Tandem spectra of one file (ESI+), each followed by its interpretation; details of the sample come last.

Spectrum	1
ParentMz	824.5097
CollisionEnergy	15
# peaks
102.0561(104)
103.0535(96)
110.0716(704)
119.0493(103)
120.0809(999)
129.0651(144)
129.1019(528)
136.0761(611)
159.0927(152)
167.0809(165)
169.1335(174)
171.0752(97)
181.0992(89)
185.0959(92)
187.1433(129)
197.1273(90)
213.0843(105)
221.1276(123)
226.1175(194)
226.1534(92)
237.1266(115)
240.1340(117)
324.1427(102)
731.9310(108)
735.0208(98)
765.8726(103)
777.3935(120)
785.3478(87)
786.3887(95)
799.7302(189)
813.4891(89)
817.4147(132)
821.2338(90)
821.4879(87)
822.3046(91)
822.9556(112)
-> Small ions: 136.0761 C8H10NO+, 120.0809 C8H10N+, 110.0716 C5H8N3+. No formula scored well. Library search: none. The spectrum may be mixed. It comes off at 619 s.

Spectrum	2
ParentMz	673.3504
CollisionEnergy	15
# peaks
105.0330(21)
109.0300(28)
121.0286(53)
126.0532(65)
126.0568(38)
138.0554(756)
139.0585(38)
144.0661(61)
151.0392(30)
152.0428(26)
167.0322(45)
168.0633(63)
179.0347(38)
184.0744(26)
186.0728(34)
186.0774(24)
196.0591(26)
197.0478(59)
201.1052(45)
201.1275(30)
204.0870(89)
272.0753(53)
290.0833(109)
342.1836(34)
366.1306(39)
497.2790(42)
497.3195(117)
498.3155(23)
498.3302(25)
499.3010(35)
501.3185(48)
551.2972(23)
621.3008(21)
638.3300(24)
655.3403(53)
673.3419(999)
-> Small ions: 144.0661 C6H10NO3+, 138.0554 C7H8NO2+. No formula scored well. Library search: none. The spectrum may be mixed. It comes off at 658 s.

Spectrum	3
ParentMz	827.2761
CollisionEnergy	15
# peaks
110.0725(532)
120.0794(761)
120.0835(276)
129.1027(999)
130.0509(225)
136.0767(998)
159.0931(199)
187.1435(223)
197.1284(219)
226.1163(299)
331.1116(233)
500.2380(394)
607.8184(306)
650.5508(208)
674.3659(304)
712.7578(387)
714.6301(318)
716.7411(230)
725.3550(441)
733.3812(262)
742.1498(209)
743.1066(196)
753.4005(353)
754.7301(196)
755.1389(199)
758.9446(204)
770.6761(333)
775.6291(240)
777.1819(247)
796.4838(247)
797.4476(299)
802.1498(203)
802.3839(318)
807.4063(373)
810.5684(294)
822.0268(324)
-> Small ions: 136.0767 C8H10NO+, 129.1027 C6H13N2O+. No formula scored well. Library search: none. The spectrum may be mixed. It comes off at 671 s.

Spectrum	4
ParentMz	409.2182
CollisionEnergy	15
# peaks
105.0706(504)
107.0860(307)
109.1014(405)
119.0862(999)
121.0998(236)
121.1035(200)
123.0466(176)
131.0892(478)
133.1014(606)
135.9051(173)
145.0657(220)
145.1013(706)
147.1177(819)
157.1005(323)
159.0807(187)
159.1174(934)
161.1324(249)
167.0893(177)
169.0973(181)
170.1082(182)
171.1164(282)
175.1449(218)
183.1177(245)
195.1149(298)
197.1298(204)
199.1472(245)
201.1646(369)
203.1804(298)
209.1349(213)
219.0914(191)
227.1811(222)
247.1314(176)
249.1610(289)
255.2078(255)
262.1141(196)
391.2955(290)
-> Best ion formula, uncertain: C20H34NaO7+. This scan alone may not settle the call. It comes off at 721 s.
Assigned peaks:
105.0706: C8H9+
107.0860: C8H11+
109.1014: C8H13+
119.0862: C9H11+
133.1014: C10H13+
145.0657: C10H9O+
145.1013: C11H13+
147.1177: C11H15+
159.0807: C11H11O+
159.1174: C12H15+
161.1324: C12H17+
171.1164: C13H15+
183.1177: C14H15+
201.1646: C15H21+
203.1804: C15H23+
247.1314: C13H20NaO3+

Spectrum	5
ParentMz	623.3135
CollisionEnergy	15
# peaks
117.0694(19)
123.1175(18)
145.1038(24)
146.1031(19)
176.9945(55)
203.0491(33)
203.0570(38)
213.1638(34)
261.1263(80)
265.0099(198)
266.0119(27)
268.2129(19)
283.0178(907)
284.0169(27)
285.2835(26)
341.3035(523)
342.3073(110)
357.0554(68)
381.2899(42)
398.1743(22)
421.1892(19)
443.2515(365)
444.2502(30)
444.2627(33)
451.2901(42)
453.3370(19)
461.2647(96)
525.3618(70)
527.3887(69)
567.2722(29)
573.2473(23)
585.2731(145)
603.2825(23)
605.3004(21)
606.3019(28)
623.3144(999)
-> Best ion formula, uncertain: C27H53NaO12P+. It comes off at 714 s.

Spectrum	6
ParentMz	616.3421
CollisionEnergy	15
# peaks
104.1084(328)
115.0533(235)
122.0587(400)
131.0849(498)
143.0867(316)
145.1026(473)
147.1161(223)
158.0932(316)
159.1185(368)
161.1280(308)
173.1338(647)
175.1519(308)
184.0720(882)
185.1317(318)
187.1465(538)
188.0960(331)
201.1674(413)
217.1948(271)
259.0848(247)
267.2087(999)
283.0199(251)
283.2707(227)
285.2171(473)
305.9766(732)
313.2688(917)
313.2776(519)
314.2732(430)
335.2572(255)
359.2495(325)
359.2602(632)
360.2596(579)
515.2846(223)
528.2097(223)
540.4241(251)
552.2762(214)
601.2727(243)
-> Ion formula C27H55NO12P+; adduct and structure open. This scan alone may not settle the call. It comes off at 766 s.

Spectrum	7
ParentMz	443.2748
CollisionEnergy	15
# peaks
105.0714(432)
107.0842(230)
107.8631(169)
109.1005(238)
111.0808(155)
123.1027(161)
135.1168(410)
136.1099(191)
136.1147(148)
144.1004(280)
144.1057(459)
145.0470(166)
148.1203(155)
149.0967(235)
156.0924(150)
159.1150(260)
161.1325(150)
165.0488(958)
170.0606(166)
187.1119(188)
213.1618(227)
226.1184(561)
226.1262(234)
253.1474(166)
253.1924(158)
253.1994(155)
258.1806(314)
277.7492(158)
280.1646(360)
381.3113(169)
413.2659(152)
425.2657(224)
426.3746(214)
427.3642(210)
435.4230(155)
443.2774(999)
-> Mass differences fit CH2O to 413.2659. Small ions: 161.1325 C12H17+, 149.0967 C10H13O+, 135.1168 C10H15+, 111.0808 C7H11O+. No formula scored well. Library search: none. It comes off at 731 s.

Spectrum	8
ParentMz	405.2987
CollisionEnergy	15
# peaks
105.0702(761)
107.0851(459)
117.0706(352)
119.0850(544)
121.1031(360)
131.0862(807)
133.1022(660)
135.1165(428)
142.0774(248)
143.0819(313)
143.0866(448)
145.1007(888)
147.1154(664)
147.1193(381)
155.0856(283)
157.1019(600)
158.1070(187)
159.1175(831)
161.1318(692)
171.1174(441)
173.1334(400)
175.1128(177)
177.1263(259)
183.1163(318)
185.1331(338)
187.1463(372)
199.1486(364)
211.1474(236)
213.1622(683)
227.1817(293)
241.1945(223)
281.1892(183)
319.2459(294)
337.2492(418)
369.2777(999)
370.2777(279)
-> Ion formula C25H41O4+; adduct and structure open. Class: Steroids and steroid derivatives. It comes off at 728 s.
Assigned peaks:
105.0702: C8H9+
107.0851: C8H11+
117.0706: C9H9+
119.0850: C9H11+
131.0862: C10H11+
133.1022: C10H13+
135.1165: C10H15+
142.0774: C11H10+•
143.0866: C11H11+
145.1007: C11H13+
155.0856: C12H11+
157.1019: C12H13+
159.1175: C12H15+
171.1174: C13H15+
173.1334: C13H17+
175.1128: C12H15O+
183.1163: C14H15+
185.1331: C14H17+
199.1486: C15H19+
241.1945: C18H25+

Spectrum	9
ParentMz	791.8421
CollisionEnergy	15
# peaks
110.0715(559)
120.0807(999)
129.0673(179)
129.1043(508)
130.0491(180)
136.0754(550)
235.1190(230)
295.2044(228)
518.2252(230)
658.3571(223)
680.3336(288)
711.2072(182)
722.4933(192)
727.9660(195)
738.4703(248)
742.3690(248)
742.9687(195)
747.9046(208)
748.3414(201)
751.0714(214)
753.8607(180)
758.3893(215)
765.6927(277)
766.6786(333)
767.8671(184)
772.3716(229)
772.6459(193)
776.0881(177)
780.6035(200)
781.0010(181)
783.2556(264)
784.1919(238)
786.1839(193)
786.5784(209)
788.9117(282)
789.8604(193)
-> Small ions: 120.0807 C8H10N+, 110.0715 C5H8N3+. No formula scored well. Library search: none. The spectrum may be mixed. It comes off at 621 s.

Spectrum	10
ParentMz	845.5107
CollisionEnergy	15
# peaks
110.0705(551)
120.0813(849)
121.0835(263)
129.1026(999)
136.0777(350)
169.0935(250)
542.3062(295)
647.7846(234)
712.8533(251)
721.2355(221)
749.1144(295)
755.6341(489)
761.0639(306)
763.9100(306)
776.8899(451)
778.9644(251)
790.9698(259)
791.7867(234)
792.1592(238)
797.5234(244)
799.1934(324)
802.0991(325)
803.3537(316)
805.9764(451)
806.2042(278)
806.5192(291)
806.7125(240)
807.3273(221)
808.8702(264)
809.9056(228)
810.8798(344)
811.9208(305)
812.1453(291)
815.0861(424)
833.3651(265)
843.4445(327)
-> Small ions: 129.1026 C6H13N2O+, 120.0813 C8H10N+. No formula scored well. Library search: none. The spectrum may be mixed. It comes off at 676 s.

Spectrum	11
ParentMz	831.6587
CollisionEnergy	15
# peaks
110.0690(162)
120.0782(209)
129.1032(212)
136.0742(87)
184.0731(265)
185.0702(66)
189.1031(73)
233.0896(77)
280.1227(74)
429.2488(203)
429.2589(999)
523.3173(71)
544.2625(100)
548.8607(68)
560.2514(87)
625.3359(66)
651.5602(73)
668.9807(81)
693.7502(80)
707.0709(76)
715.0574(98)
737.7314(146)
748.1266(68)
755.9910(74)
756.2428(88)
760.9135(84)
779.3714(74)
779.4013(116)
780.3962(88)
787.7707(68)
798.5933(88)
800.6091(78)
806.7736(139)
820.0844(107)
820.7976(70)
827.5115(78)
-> Small ions: 129.1032 C6H13N2O+. No formula scored well. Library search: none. The spectrum may be mixed. It comes off at 680 s.

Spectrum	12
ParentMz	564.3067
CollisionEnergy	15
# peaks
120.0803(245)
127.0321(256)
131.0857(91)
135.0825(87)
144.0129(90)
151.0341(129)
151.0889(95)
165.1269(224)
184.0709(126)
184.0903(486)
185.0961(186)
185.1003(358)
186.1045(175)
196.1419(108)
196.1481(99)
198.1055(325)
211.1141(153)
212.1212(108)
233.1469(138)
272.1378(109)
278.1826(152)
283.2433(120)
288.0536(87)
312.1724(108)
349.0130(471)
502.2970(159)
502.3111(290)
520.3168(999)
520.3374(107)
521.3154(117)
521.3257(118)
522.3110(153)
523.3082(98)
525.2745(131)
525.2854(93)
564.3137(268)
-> Small ions: 131.0857 C10H11+, 120.0803 C8H10N+. No formula scored well. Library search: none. It comes off at 657 s.

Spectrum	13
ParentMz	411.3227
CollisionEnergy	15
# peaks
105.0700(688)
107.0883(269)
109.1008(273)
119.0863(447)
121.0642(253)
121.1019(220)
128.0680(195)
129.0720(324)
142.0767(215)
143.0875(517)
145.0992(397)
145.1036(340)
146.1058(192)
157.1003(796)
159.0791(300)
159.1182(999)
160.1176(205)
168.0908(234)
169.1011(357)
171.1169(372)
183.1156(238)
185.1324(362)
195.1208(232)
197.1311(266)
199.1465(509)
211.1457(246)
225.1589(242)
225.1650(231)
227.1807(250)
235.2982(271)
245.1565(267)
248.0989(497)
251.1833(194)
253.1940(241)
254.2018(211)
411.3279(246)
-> Ion formula C28H43O2+; adduct and structure open. This scan alone may not settle the call. It comes off at 676 s.

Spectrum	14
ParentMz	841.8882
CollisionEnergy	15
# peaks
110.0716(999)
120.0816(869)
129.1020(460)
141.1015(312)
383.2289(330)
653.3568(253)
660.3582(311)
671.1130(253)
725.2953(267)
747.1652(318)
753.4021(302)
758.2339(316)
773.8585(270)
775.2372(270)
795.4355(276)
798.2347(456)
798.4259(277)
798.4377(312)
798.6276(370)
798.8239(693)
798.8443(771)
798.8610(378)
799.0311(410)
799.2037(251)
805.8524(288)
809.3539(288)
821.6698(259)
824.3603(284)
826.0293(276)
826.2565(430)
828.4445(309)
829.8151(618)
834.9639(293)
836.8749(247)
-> Small ions: 120.0816 C8H10N+, 110.0716 C5H8N3+. No formula scored well. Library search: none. The spectrum may be mixed. It comes off at 622 s.

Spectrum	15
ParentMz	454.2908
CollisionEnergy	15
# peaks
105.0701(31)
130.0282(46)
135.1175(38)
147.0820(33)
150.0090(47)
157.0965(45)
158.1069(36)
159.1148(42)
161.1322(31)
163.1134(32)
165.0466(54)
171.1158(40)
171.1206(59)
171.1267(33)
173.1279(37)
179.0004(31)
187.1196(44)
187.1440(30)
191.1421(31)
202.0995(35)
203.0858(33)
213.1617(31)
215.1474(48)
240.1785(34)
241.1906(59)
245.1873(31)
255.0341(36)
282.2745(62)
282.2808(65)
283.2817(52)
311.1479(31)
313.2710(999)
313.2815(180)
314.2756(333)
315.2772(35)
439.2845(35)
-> Ion formula C21H45NO7P+; adduct and structure open. This scan alone may not settle the call. It comes off at 766 s.

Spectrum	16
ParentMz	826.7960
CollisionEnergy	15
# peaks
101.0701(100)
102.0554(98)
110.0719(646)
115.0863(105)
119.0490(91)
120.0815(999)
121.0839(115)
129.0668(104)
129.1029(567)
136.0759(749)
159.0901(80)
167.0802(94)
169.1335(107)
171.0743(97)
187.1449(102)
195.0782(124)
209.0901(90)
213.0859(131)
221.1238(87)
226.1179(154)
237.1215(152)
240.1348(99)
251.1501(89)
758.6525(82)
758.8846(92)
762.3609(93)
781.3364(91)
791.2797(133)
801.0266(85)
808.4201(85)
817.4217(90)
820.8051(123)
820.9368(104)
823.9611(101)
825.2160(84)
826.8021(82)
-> Small ions: 136.0759 C8H10NO+, 129.1029 C6H13N2O+, 120.0815 C8H10N+, 115.0863 C5H11N2O+, 102.0554 C4H8NO2+. No formula scored well. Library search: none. The spectrum may be mixed. It comes off at 621 s.

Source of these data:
Acquired on: Waters SYNAPT G2-S
